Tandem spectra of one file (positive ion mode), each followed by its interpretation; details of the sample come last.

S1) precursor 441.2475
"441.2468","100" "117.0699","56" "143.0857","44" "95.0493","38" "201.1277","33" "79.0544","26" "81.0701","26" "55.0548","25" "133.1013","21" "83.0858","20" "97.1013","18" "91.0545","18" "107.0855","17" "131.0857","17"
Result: Ion formula probably C21H38NaO8+. This ion alone may not settle the call. Confidence 0.51. Eluted at 4.7 min.
Annotated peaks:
- 55.0548 = C4H7+
- 79.0544 = C6H7+
- 81.0701 = C6H9+
- 83.0858 = C6H11+
- 91.0545 = C7H7+
- 95.0493 = C6H7O+
- 97.1013 = C7H13+
- 107.0855 = C8H11+
- 117.0699 = C9H9+
- 131.0857 = C10H11+
- 133.1013 = C10H13+
- 143.0857 = C11H11+
- 201.1277 = C14H17O+
- 441.2468 = precursor

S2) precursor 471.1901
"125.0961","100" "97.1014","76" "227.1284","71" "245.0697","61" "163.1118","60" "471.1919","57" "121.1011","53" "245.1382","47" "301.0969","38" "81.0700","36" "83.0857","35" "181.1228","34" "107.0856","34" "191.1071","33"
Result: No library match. Candidate ion formulas, none certain: C19H37O9P2+ (100% of fragment height). Low-mass fragments fit 163.1118 C11H15O+, 125.0961 C8H13O+, 121.1011 C9H13+, 107.0856 C8H11+, 97.1014 C7H13+, 83.0857 C6H11+, 81.0700 C6H9+. Eluted at 4.6 min.

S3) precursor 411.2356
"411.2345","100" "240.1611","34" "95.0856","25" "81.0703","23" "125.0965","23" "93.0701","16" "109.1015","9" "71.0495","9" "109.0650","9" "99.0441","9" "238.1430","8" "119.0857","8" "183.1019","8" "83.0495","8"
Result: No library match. No confident formula. Low-mass fragments fit 125.0965 C8H13O+, 119.0857 C9H11+, 109.1015 C8H13+, 109.0650 C7H9O+, 99.0441 C5H7O2+, 95.0856 C7H11+, 93.0701 C7H9+, 83.0495 C5H7O+, 81.0703 C6H9+, 71.0495 C4H7O+. Eluted at 4.7 min.

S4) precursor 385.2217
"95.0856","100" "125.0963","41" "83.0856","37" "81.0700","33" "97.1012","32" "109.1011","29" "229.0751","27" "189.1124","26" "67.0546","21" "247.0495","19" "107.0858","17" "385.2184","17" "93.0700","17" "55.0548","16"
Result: Ion formula probably C20H33O7+. A better scan would help confirm this. Confidence 0.82. Eluted at 4.7 min.
Annotated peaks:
- 55.0548 = C4H7+
- 67.0546 = C5H7+
- 81.0700 = C6H9+
- 83.0856 = C6H11+
- 93.0700 = C7H9+
- 95.0856 = C7H11+
- 97.1012 = C7H13+
- 107.0858 = C8H11+
- 109.1011 = C8H13+
- 125.0963 = C8H13O+
- 189.1124 = C9H17O4+ (C11H16O3 lost)
- 385.2184 = precursor

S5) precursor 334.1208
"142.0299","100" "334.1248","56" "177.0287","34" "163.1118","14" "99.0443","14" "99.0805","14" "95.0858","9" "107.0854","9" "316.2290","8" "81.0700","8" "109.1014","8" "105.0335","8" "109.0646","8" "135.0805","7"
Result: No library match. No confident formula. Low-mass fragments fit 163.1118 C11H15O+, 135.0805 C9H11O+, 109.1014 C8H13+, 107.0854 C8H11+, 99.0805 C6H11O+, 99.0443 C5H7O2+, 95.0858 C7H11+, 81.0700 C6H9+. Eluted at 4.6 min.

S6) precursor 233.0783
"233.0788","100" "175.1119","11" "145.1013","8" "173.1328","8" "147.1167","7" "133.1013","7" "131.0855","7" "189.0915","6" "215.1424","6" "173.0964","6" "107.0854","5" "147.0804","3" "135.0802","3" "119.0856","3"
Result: Ion formula probably C11H14NaO4+. Confidence 0.59. Eluted at 4.7 min.
Annotated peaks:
- 107.0854 = C8H11+ (C3H3NaO4 lost)
- 119.0856 = C9H11+ (C2H3NaO4 lost)
- 131.0855 = C10H11+ (CH3NaO4 lost)
- 135.0802 = C9H11O+ (C2H3NaO3 lost)
- 147.0804 = C10H11O+ (CH3NaO3 lost)
- 233.0788 = precursor

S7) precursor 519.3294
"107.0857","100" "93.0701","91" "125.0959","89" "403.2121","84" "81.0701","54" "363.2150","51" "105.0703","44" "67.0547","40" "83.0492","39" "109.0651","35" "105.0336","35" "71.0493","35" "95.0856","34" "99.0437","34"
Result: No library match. No confident formula. Low-mass fragments fit 109.0651 C7H9O+, 107.0857 C8H11+, 105.0703 C8H9+, 95.0856 C7H11+, 93.0701 C7H9+, 83.0492 C5H7O+, 81.0701 C6H9+, 71.0493 C4H7O+, 67.0547 C5H7+. Eluted at 4.7 min.

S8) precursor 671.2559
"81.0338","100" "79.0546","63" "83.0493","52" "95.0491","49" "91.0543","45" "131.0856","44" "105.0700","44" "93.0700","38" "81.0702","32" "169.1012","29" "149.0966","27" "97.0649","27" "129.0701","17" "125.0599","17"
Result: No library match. Candidate ion formulas, none certain: C31H43O16+ (100% of fragment height). If right, neutral C31H42O16, [M+H]+. Under C31H43O16+: main product ions: 169.1012 C13H13+, 149.0966 C10H13O+, 131.0856 C10H11+, 129.0701 C10H9+, 125.0599 C7H9O2+, 105.0700 C8H9+, 97.0649 C6H9O+, 95.0491 C6H7O+, 93.0700 C7H9+, 91.0543 C7H7+, 83.0493 C5H7O+, 81.0702 C6H9+, 81.0338 C5H5O+, 79.0546 C6H7+. Eluted at 4.7 min.

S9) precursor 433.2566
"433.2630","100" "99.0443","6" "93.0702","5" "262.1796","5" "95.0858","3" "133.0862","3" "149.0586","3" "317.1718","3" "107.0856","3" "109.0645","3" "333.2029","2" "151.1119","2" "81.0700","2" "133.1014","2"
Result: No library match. No confident formula. Low-mass fragments fit 151.1119 C10H15O+, 133.1014 C10H13+, 133.0862 C6H13O3+, 107.0856 C8H11+, 99.0443 C5H7O2+, 95.0858 C7H11+, 93.0702 C7H9+, 81.0700 C6H9+. Often a marker: 133.0862 (polyethylene glycol unit); isomers are possible. Eluted at 4.7 min.

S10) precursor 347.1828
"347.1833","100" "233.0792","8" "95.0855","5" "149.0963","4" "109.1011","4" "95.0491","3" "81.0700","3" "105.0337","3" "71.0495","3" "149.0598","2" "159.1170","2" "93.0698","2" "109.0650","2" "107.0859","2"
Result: Ion formula probably C18H28NaO5+. Confidence 0.61. Eluted at 4.6 min.
Annotated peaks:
- 71.0495 = C4H7O+
- 81.0700 = C6H9+
- 93.0698 = C7H9+
- 95.0491 = C6H7O+
- 95.0855 = C7H11+
- 105.0337 = C7H5O+
- 107.0859 = C8H11+
- 109.0650 = C7H9O+
- 109.1011 = C8H13+
- 149.0598 = C9H9O2+ (C9H19NaO3 lost)
- 149.0963 = C10H13O+ (C8H15NaO4 lost)
- 159.1170 = C12H15+ (C6H13NaO5 lost)
- 233.0792 = C11H14NaO4+ (C7H14O lost)
- 347.1833 = precursor

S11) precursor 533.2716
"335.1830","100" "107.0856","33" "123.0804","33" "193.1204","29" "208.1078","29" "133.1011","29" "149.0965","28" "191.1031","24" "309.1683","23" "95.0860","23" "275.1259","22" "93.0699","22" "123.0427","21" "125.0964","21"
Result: Ion formula probably C27H42NaO9+. Confidence 0.68. Eluted at 4.7 min.
Annotated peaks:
- 93.0699 = C7H9+
- 95.0860 = C7H11+
- 107.0856 = C8H11+
- 123.0427 = C5H8NaO2+
- 123.0804 = C8H11O+
- 125.0964 = C8H13O+
- 133.1011 = C10H13+
- 149.0965 = C10H13O+
- 193.1204 = C10H18NaO2+
- 275.1259 = C14H20NaO4+
- 309.1683 = C15H26NaO5+
- 335.1830 = C17H28NaO5+ (C10H14O4 lost)

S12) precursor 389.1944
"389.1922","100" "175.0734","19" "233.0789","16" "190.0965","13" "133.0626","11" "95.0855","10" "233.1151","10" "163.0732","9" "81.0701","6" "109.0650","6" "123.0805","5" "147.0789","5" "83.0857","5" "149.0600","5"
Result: Ion formula probably C20H30NaO6+. A better scan would help confirm this. Confidence 0.81. Eluted at 4.7 min.
Annotated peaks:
- 81.0701 = C6H9+
- 83.0857 = C6H11+
- 95.0855 = C7H11+
- 109.0650 = C7H9O+
- 123.0805 = C8H11O+
- 133.0626 = C7H10NaO+
- 147.0789 = C8H12NaO+
- 149.0600 = C9H9O2+
- 163.0732 = C8H12NaO2+
- 175.0734 = C9H12NaO2+
- 233.0789 = C11H14NaO4+ (C9H16O2 lost)
- 233.1151 = C12H18NaO3+ (C8H12O3 lost)
- 389.1922 = precursor

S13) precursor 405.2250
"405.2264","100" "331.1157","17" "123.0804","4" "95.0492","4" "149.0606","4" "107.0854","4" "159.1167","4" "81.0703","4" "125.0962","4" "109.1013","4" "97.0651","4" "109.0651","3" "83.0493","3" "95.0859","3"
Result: Ion formula probably C21H34NaO6+. A better scan would help confirm this. Confidence 0.80. Eluted at 4.6 min.
Annotated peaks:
- 81.0703 = C6H9+
- 83.0493 = C5H7O+
- 95.0492 = C6H7O+
- 95.0859 = C7H11+
- 97.0651 = C6H9O+
- 107.0854 = C8H11+
- 109.0651 = C7H9O+
- 109.1013 = C8H13+
- 123.0804 = C8H11O+
- 125.0962 = C8H13O+
- 149.0606 = C9H9O2+
- 159.1167 = C12H15+
- 405.2264 = precursor

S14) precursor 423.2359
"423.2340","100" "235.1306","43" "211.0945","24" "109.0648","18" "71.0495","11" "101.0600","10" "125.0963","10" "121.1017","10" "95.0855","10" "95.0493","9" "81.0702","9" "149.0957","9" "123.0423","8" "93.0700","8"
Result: C21H36NaO7+; most likely C21H36O7 as [M+Na]+. No structure assigned. Confidence 0.88. Eluted at 4.6 min.
Annotated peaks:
- 71.0495 = C4H7O+
- 81.0702 = C6H9+
- 93.0700 = C7H9+
- 95.0493 = C6H7O+
- 95.0855 = C7H11+
- 101.0600 = C5H9O2+
- 109.0648 = C7H9O+
- 121.1017 = C9H13+
- 123.0423 = C5H8NaO2+
- 125.0963 = C8H13O+
- 149.0957 = C10H13O+
- 211.0945 = C9H16NaO4+
- 235.1306 = C12H20NaO3+ (C9H16O4 lost)
- 423.2340 = precursor

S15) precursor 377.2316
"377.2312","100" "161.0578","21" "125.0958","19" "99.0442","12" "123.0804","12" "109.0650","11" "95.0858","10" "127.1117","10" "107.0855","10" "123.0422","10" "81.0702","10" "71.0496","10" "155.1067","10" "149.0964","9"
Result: Ion formula probably C22H33O5+. A better scan would help confirm this. Confidence 0.80. Eluted at 4.7 min.
Annotated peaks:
- 71.0496 = C4H7O+
- 81.0702 = C6H9+
- 95.0858 = C7H11+
- 99.0442 = C5H7O2+
- 107.0855 = C8H11+
- 109.0650 = C7H9O+
- 123.0804 = C8H11O+
- 125.0958 = C8H13O+
- 127.1117 = C8H15O+
- 149.0964 = C10H13O+
- 155.1067 = C9H15O2+
- 377.2312 = precursor
Ranked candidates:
- CCC=CCC1OC(C(O)C=CC(O)CC=CCC=CCCC(=O)O)CC1O as [M+H-H2O]+ (0.08)
- 12-[3-(4-methoxyphenyl)prop-2-enoyloxy]dodecanoic acid, COc1ccc(C=CC(=O)OCCCCCCCCCCCC(=O)O)cc1 as [M+H]+ (0.03)
- not listed (0.89)

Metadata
Organism or sample type: Homo sapiens
MS platform: Q Exactive
Material: feces
Swab type: S2
Extract: 50% methanol
Method: C18 RP-UHPLC Q Exactive positive
Data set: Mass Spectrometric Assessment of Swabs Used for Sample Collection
Tags: Swab, metabolomics, GNPS, feces
